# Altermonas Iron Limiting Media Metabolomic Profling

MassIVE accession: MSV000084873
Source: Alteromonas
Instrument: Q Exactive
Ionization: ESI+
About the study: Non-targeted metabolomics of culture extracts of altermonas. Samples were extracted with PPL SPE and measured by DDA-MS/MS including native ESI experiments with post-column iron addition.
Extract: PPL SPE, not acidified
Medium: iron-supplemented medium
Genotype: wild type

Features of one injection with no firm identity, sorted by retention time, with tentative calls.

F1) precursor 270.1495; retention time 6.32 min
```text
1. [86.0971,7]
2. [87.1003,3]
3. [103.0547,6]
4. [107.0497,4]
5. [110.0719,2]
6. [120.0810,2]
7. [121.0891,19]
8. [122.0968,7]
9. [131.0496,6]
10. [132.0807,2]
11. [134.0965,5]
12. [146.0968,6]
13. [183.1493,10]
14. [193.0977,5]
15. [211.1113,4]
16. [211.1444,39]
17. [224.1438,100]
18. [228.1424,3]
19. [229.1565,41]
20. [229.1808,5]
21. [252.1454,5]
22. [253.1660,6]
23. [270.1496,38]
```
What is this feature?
Likely formula C17H19NO2 ([M+H]+, ion C17H20NO2+). Confidence 0.88.
Peak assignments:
86.0971 C5H12N+ (loss of C12H8O2)
103.0547 C8H7+ (loss of C9H13NO2)
107.0497 C7H7O+ (loss of C10H13NO)
121.0891 C8H11N+•
122.0968 C8H12N+ (loss of C9H8O2)
131.0496 C9H7O+ (loss of C8H13NO)
134.0965 C9H12N+ (loss of C8H8O2)
146.0968 C10H12N+ (loss of C7H8O2)
211.1113 C15H15O+ (loss of C2H5NO)
224.1438 C16H18N+ (loss of CH2O2)
270.1496 C17H20NO2+ (precursor)

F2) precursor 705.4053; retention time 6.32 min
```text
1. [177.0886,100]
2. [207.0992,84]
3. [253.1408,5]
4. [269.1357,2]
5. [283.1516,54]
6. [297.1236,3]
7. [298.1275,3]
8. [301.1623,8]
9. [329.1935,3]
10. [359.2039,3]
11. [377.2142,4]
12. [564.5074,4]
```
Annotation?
Candidate ion formulas, none certain: C33H62NaO14+ 0.23.

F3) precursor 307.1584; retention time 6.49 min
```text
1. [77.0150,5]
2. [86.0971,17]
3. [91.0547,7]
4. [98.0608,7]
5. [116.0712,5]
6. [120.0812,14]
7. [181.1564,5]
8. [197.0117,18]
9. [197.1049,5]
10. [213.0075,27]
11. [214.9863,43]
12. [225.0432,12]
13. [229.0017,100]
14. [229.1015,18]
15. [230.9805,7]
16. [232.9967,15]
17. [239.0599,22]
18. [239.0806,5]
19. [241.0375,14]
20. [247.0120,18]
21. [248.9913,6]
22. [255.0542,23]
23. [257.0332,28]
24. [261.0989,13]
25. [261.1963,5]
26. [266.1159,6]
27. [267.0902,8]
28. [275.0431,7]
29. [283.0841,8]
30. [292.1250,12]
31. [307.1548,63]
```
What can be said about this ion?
Small ions: 120.0812 C8H10N+, 98.0608 C5H8NO+, 91.0547 C7H7+, 86.0971 C5H12N+. Possible markers: 86.0971 (leucine or isoleucine immonium).

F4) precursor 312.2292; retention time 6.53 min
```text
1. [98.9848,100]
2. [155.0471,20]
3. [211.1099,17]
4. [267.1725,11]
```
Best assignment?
Likely formula C14H31O4P ([M+NH4]+, ion C14H35NO4P+). Likely class: Organic phosphoric acids and derivatives. Confidence 0.72.
Candidates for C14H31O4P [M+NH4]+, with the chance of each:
dibutyl hexyl phosphate, CCCCCCOP(=O)(OCCCC)OCCCC 0.11
butyl ethyl octyl phosphate, CCCCCCCCOP(=O)(OCC)OCCCC 0.04
other 0.85
Peak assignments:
98.9848 H4O4P+
155.0471 C4H12O4P+ (loss of C10H23N)
211.1099 C8H20O4P+ (loss of C6H15N)
267.1725 C12H28O4P+ (loss of C2H7N)

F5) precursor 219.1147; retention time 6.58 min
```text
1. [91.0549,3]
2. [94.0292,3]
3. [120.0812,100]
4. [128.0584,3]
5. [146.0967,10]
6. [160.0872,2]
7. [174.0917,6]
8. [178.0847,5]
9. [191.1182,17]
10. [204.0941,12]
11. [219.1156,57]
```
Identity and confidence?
Small ions: 146.0967 C10H12N+, 120.0812 C8H10N+. Possible markers: 120.0812 (phenylalanine immonium).

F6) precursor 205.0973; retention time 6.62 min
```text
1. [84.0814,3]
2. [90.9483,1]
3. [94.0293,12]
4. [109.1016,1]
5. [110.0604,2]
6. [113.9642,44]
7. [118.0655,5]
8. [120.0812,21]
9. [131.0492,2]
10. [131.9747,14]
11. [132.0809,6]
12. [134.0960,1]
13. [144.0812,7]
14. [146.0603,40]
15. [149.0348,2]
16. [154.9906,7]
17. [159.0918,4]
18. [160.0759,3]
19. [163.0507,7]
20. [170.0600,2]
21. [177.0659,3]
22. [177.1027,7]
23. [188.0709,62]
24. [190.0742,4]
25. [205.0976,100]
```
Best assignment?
Likely formula C11H12N2O2 ([M+H]+, ion C11H13N2O2+). Confidence 0.83.
Peak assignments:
84.0814 C5H10N+ (loss of C6H3NO2)
94.0293 C5H4NO+ (loss of C6H9NO)
118.0655 C8H8N+ (loss of C3H5NO2)
120.0812 C8H10N+ (loss of C3H3NO2)
132.0809 C9H10N+ (loss of C2H3NO2)
144.0812 C10H10N+ (loss of CH3NO2)
146.0603 C9H8NO+ (loss of C2H5NO)
159.0918 C10H11N2+ (loss of CH2O2)
160.0759 C10H10NO+ (loss of CH3NO)
163.0507 C8H7N2O2+ (loss of C3H6)
177.0659 C9H9N2O2+ (loss of C2H4)
177.1027 C10H13N2O+ (loss of CO)
188.0709 C11H10NO2+ (loss of NH3)
205.0976 C11H13N2O2+ (precursor)

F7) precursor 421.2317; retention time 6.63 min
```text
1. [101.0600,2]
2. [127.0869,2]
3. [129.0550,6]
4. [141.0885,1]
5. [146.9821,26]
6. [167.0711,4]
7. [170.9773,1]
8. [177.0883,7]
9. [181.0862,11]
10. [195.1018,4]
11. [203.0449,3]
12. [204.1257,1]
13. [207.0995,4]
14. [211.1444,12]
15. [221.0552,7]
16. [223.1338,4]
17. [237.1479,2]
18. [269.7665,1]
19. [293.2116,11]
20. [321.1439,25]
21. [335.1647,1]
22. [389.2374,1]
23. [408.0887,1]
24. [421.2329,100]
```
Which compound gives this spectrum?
[M+Na]+ of C18H39O7P, probably Tri(butoxyethyl)phosphate, CCCCOCCOP(=O)(OCCOCCCC)OCCOCCCC. Likely class: Organic phosphoric acids and derivatives. Confidence 0.87.
Candidates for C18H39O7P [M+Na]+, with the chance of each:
Tri(butoxyethyl)phosphate, CCCCOCCOP(=O)(OCCOCCCC)OCCOCCCC 0.87
other 0.13
Peak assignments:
101.0600 C5H9O2+
129.0550 C6H9O3+
141.0885 C6H14NaO2+
146.9821 C2H5NaO4P+
167.0711 C9H11O3+
181.0862 C10H13O3+
195.1018 C11H15O3+
203.0449 C6H13NaO4P+
221.0552 C6H15NaO5P+
223.1338 C13H19O3+ (loss of C5H20NaO4P)
321.1439 C12H27NaO6P+ (loss of C6H12O)
421.2329 C18H39NaO7P+ (precursor)

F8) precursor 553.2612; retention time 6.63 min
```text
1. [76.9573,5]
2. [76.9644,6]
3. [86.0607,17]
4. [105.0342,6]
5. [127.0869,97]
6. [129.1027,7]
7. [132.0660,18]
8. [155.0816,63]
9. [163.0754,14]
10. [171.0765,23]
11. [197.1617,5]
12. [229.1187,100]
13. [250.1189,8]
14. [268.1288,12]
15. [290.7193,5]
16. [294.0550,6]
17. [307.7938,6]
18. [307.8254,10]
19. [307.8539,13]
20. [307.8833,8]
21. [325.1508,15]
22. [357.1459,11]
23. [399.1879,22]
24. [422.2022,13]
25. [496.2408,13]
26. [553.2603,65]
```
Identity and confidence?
Tentatively NCC(=O)N1CCCC1C(=O)N1CC(O)CC1C(=O)NCC(=O)N1CCCC1C(=O)N1CC(O)CC1C(=O)O or a related isomer (C24H36N6O9, [M+H]+). Likely class: Carboxylic acids and derivatives. Confidence 0.53.
Candidates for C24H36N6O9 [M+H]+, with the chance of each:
NCC(=O)N1CCCC1C(=O)N1CC(O)CC1C(=O)NCC(=O)N1CCCC1C(=O)N1CC(O)CC1C(=O)O 0.53
other 0.47
Peak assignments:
86.0607 C4H8NO+
105.0342 C7H5O+
127.0869 C6H11N2O+
129.1027 C6H13N2O+
132.0660 C5H10NO3+
155.0816 C7H11N2O2+
163.0754 C10H11O2+
171.0765 C7H11N2O3+
229.1187 C10H17N2O4+
250.1189 C12H16N3O3+
268.1288 C12H18N3O4+
357.1459 C19H21N2O5+ (loss of C5H16N4O4)
399.1879 C17H27N4O7+ (loss of C7H10N2O2)
422.2022 C19H28N5O6+ (loss of C5H9NO3)
496.2408 C22H34N5O8+ (loss of C2H3NO)
553.2603 C24H37N6O9+ (precursor)

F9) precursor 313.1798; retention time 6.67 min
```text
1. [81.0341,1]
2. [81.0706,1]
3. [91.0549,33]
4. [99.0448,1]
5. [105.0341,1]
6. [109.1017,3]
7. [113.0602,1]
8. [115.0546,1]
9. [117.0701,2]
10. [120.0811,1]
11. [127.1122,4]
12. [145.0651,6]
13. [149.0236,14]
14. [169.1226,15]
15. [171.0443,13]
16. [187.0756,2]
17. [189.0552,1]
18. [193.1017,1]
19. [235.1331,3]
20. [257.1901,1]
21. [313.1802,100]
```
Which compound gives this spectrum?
Likely formula C20H24O3 ([M+H]+, ion C20H25O3+). Confidence 0.87.
Candidates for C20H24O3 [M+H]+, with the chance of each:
CCCCCCCc1cc(O)c(C=Cc2ccccc2)c(=O)o1 (in silico) 0.12
other 0.88
Peak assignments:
91.0549 C7H7+
109.1017 C8H13+
113.0602 C6H9O2+
117.0701 C9H9+ (loss of C11H16O3)
127.1122 C8H15O+ (loss of C12H10O2)
145.0651 C10H9O+ (loss of C10H16O2)
149.0236 C8H5O3+ (loss of C12H20)
169.1226 C10H17O2+ (loss of C10H8O)
171.0443 C11H7O2+ (loss of C9H18O)
187.0756 C12H11O2+ (loss of C8H14O)
235.1331 C14H19O3+ (loss of C6H6)
313.1802 C20H25O3+ (precursor)

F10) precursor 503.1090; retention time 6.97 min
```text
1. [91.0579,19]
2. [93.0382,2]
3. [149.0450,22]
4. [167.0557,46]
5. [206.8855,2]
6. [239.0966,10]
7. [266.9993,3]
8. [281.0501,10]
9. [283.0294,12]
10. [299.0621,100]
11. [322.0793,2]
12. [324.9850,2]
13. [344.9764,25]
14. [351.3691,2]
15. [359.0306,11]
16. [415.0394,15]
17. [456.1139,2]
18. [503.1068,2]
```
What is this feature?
Reads as siloxane background ion. Confidence 0.95.

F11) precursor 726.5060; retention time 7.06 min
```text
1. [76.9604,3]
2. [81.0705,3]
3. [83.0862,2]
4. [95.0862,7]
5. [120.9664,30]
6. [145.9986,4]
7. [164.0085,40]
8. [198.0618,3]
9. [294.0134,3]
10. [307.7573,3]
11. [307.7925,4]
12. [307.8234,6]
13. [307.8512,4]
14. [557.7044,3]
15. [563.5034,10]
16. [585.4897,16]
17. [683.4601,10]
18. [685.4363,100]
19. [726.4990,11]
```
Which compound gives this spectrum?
Best ion formula, uncertain: C38H74NNaO8P+. Much of the strong signal is not assigned to this ion.

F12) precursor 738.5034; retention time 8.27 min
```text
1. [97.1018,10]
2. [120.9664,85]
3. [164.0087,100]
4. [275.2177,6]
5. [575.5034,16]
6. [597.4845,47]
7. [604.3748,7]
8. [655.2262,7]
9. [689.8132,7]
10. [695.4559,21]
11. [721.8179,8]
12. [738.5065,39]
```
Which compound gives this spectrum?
Likely the lipid PE 34:2 (C39H74NO8P, [M+Na]+). This ion alone may not settle the call. Confidence 0.85.
Peak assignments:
97.1018 C7H13+
164.0087 C2H8NNaO4P+
597.4845 C37H66NaO4+ (loss of C2H8NO4P)
738.5065 C39H74NNaO8P+ (precursor)

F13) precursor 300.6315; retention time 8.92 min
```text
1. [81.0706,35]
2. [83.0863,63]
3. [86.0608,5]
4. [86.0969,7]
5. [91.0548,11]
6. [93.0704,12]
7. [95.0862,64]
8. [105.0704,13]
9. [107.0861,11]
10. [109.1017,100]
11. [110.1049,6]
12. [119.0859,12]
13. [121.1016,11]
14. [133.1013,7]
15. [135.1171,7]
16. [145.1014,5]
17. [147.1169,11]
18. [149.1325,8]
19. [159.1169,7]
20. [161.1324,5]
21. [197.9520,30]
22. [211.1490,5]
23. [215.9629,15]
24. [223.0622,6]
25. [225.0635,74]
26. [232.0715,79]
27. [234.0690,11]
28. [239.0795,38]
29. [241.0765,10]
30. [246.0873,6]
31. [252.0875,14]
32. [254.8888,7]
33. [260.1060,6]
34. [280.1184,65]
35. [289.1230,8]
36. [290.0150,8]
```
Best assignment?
Small ions: 95.0862 C7H11+, 93.0704 C7H9+, 91.0548 C7H7+, 86.0969 C5H12N+, 86.0608 C4H8NO+, 83.0863 C6H11+, 81.0706 C6H9+.
